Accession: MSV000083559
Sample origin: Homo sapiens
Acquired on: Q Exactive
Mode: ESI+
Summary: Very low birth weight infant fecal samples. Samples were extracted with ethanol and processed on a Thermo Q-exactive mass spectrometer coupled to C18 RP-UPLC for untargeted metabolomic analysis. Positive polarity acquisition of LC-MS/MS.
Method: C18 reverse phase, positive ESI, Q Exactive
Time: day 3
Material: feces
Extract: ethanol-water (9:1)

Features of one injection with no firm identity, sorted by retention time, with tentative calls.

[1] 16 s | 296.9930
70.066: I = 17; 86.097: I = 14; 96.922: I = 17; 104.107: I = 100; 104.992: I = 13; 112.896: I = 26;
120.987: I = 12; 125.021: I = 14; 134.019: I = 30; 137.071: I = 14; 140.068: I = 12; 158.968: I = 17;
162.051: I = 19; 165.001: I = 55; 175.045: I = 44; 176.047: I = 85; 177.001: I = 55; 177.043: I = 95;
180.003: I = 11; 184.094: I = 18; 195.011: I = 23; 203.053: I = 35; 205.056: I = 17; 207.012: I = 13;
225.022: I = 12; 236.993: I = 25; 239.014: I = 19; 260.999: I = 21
By mass alone: 86.097 C5H12N+, 70.066 C4H8N+. Formula: undetermined. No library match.

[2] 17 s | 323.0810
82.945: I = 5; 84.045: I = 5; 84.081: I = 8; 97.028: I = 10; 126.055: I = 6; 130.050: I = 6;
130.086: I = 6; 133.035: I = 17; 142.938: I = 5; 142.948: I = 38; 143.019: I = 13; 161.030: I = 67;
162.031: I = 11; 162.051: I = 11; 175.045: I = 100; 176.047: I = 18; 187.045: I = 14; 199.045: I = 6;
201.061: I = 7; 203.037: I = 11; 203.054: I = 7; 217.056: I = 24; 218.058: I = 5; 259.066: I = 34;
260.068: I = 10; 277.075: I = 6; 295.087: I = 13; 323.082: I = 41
Mass differences fit CO to 295.087, CH2O2 + H2O to 259.066, C6H10O5 to 161.030, C6H12O6 to 143.019. By mass alone: 130.050 C5H8NO3+, 84.081 C5H10N+, 84.045 C4H6NO+. Formula: undetermined. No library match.

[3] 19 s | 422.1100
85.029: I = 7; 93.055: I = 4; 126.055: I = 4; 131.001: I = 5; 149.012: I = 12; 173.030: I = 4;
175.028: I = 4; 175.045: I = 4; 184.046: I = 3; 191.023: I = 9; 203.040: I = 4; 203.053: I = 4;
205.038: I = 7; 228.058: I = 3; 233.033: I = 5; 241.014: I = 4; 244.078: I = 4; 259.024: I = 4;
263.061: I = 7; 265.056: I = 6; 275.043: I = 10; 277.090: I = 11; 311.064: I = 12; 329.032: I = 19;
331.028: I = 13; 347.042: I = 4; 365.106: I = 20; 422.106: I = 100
By mass alone: 93.055 C3H9O3+, 85.029 C4H5O2+. Formula: undetermined. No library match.

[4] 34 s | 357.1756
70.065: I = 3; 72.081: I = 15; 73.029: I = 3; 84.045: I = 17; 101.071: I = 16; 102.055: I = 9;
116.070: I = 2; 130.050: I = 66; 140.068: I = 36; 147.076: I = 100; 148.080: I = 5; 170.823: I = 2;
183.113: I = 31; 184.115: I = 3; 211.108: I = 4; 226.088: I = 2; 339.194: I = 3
C15H25N4O6+; most likely C15H24N4O6 as [M+H]+. No structure assigned.
Candidates, with the chance of each: CC(C)C(NC(=O)C1CCC(=O)N1)C(=O)NC(CCC(N)=O)C(=O)O as [M+H]+ (in silico) 15%; Glu-Val-Gln, CC(C)C(NC(=O)C(N)CCC(=O)O)C(=O)NC(CCC(N)=O)C(=O)O as [M+H-H2O]+ 8%; none of these 77%
Fragment ions: 183.113 = C9H15N2O2+; 147.076 = C5H11N2O3+; 130.050 = C5H8NO3+; 102.055 = C4H8NO2+; 101.071 = C4H9N2O+; 84.045 = C4H6NO+; 72.081 = C4H10N+

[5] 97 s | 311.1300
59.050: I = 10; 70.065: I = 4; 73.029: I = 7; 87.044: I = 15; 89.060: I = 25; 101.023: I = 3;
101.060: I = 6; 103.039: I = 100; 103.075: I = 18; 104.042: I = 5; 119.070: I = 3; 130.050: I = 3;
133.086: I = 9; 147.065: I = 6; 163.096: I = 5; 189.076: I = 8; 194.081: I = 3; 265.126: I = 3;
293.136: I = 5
By mass alone: 103.039 C4H7O3+, 89.060 C4H9O2+, 87.044 C4H7O2+, 73.029 C3H5O2+, 59.050 C3H7O+. Formula: undetermined. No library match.

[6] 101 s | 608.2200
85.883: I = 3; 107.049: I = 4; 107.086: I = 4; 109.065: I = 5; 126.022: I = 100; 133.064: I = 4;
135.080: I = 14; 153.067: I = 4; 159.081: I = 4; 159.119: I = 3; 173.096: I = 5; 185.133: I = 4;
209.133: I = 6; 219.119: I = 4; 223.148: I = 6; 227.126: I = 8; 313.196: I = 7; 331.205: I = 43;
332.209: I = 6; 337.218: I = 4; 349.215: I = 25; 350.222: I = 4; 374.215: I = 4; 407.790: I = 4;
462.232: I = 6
C26H42NO11S2+; most likely C26H41NO11S2 as [M+H]+. No structure assigned.
Fragment ions: 349.215 = C24H29O2+; 331.205 = C24H27O+; 313.196 = C24H25+; 223.148 = C17H19+; 219.119 = C14H19S+; 209.133 = C16H17+; 185.133 = C14H17+; 173.096 = C12H13O+; 159.081 = C11H11O+; 135.080 = C9H11O+; 133.064 = C9H9O+; 126.022 = C2H8NO3S+; 109.065 = C7H9O+

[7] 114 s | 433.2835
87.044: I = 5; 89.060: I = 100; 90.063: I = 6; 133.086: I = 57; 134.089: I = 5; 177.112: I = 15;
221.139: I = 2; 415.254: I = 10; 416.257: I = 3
[M+NH4]+ of C18H38O10, probably Nonaethylene glycol, OCCOCCOCCOCCOCCOCCOCCOCCOCCO. What was isolated is the M+1 isotope of that ion.

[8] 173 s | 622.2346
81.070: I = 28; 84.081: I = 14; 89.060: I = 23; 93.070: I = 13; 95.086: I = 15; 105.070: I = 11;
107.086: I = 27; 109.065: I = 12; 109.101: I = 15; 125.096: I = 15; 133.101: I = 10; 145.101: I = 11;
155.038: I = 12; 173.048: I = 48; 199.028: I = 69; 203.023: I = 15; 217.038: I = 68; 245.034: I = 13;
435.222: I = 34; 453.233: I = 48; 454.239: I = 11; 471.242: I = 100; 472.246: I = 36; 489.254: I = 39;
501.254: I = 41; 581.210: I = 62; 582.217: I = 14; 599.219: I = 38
By mass alone: 145.101 C11H13+, 133.101 C10H13+, 109.101 C8H13+, 107.086 C8H11+, 105.070 C8H9+, 95.086 C7H11+, 93.070 C7H9+, 89.060 C4H9O2+, 84.081 C5H10N+, 81.070 C6H9+. Ranked ion formulas (unconfirmed): C27H44NO11S2+ 0.13. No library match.

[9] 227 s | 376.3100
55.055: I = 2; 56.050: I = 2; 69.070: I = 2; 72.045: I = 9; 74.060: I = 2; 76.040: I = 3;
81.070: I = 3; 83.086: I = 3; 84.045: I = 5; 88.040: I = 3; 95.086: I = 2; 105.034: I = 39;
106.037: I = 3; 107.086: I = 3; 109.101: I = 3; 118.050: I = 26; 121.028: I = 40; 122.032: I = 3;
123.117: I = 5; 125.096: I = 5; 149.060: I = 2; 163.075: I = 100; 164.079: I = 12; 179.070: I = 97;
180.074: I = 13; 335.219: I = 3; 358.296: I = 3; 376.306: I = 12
By mass alone: 123.117 C9H15+, 118.050 C4H8NO3+, 84.045 C4H6NO+, 72.045 C3H6NO+. Formula: undetermined. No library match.

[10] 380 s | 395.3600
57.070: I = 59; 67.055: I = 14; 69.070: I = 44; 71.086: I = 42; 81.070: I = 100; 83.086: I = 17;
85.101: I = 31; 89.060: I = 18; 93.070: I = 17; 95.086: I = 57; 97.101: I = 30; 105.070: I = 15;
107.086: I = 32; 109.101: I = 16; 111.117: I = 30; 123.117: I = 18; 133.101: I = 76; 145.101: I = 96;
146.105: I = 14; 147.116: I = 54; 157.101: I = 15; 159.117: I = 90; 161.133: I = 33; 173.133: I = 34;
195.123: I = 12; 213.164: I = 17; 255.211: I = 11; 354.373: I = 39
By mass alone: 173.133 C13H17+, 161.133 C12H17+, 159.117 C12H15+, 157.101 C12H13+, 147.116 C11H15+, 145.101 C11H13+, 133.101 C10H13+, 123.117 C9H15+, 111.117 C8H15+, 109.101 C8H13+, 107.086 C8H11+, 105.070 C8H9+, 97.101 C7H13+, 95.086 C7H11+, 93.070 C7H9+, 89.060 C4H9O2+, 85.101 C6H13+, 83.086 C6H11+, 81.070 C6H9+, 71.086 C5H11+, 69.070 C5H9+, 67.055 C5H7+, 57.070 C4H9+. Formula: undetermined. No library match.

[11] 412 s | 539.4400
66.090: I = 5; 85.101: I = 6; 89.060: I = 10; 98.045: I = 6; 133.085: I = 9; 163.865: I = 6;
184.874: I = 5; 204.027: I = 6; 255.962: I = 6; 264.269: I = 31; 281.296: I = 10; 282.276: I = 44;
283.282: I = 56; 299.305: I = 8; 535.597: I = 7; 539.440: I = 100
By mass alone: 89.060 C4H9O2+, 85.101 C6H13+. Formula: undetermined. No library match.

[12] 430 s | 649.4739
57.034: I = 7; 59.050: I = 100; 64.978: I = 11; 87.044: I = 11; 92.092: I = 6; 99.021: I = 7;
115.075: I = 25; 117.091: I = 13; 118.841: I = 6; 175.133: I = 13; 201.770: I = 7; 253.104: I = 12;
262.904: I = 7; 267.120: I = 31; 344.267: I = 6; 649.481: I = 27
By mass alone: 87.044 C4H7O2+, 59.050 C3H7O+, 57.034 C3H5O+. Formula: undetermined. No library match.
